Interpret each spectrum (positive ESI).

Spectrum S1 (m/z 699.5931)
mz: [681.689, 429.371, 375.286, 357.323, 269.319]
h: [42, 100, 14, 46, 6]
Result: Ion formula probably C45H79O5+. tR 66.2 min.

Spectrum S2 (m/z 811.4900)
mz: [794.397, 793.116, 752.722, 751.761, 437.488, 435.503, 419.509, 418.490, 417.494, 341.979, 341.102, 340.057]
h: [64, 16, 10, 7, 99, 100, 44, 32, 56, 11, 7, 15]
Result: Ion formula probably C42H77KO10P+. This ion alone may not settle the call. Some main peaks are unassigned, so the spectrum may be mixed. tR 67.7 min.

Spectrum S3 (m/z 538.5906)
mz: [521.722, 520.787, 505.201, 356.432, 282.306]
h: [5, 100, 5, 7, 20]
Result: Ion formula probably C36H76NO+. tR 67.8 min.

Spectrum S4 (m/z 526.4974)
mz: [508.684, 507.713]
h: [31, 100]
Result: Reads as inorganic or metal-containing ion. This scan alone may not settle the call. (p = 0.54). tR 68.3 min.

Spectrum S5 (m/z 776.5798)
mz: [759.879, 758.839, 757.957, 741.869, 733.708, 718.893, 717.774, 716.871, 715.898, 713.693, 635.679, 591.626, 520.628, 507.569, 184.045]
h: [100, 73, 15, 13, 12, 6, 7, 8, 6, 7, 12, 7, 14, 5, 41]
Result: Ion formula probably C42H83NO9P+. This scan alone may not settle the call. Some main peaks are unassigned, so the spectrum may be mixed. tR 68.6 min.

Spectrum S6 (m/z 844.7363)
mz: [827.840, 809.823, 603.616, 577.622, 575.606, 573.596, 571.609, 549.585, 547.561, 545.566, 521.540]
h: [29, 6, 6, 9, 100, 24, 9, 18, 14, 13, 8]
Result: Composition C53H98NO6+; not identified further. This scan alone may not settle the call. tR 69.9 min.

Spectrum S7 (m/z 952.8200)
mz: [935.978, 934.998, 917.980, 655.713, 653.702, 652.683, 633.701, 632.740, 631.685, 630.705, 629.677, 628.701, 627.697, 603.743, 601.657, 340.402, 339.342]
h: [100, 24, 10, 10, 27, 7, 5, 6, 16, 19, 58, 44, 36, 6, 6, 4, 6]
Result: Ion formula probably C61H108NO6+. What was isolated is the M+2 isotope of that ion. tR 71.1 min.

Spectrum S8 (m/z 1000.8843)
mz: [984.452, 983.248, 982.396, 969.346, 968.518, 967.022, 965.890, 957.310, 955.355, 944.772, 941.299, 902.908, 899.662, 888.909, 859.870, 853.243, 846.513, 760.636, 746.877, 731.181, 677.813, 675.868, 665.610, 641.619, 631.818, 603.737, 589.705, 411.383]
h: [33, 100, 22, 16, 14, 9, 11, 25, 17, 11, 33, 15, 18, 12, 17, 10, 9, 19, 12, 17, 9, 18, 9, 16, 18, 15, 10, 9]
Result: Precursor loses H3PO4 to 902.908, C2H8NO4P to 859.870. tR 71.6 min.

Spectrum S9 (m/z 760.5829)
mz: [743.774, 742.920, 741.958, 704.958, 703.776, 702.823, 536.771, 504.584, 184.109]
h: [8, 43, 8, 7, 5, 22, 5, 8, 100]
annotation: [null, null, null, null, null, null, null, null, "C6H19NO3P+"]
Result: A weak lead: PC 34:1, C42H82NO8P, [M+H]+. (p = 0.65). tR 71.6 min.

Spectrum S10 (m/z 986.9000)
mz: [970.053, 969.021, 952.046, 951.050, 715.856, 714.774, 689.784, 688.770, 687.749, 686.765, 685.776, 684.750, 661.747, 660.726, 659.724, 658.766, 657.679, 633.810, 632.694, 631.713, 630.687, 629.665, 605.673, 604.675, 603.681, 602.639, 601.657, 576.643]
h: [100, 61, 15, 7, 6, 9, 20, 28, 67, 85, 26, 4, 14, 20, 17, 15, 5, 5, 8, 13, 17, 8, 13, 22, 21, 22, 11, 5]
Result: Ion formula probably C63H118NO6+. What was isolated is the M+2 isotope of that ion. tR 72.8 min.

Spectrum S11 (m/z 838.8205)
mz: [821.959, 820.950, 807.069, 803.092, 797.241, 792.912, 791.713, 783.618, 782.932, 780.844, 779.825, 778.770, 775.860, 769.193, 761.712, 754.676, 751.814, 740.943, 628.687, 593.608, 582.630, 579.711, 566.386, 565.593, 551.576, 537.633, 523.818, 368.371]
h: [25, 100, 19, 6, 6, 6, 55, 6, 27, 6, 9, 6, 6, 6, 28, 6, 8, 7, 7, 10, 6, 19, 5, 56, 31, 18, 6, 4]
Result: Ion formula probably C53H108NO5+. tR 73.2 min.

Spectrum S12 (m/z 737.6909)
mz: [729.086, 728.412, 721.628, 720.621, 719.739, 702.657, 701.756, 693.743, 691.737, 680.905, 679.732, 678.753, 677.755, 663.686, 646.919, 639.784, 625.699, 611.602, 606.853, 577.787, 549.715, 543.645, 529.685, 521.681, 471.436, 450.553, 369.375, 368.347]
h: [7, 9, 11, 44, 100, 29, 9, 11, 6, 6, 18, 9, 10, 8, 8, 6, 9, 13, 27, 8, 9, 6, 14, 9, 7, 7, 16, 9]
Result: Ion formula probably C49H89N2O2+. This ion alone may not settle the call. tR 74.2 min.

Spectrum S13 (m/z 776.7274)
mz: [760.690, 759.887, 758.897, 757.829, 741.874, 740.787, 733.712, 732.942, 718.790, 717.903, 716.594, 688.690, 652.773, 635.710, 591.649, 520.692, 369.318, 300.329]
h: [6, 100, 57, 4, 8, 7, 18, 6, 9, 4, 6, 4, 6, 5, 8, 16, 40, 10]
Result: Ion formula probably C53H94NO2+. tR 75.2 min.

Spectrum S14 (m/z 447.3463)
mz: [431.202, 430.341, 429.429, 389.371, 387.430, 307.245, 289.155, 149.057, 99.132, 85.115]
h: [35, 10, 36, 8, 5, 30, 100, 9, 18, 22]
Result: Ion formula probably C28H47O4+. Some main peaks are unassigned, so the spectrum may be mixed. tR 76.6 min.

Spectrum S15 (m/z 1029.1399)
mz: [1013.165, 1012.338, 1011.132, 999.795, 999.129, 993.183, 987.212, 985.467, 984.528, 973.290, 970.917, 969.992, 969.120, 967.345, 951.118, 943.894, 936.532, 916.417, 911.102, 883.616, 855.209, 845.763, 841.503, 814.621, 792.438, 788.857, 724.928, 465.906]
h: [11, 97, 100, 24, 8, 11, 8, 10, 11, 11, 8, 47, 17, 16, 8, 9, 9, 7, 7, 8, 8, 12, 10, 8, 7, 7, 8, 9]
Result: Precursor loses H2O to 1011.132, C2H4O2 to 969.120. tR 78.0 min.

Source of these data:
Organism or sample type: Homo sapiens
Acquired on: LTQ Orbitrap Velos
Material: primary human airway epithelial cells
Treatment: icMERS-CoV infection
Method: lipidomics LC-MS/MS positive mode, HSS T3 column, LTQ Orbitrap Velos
Time: 0 h
Project: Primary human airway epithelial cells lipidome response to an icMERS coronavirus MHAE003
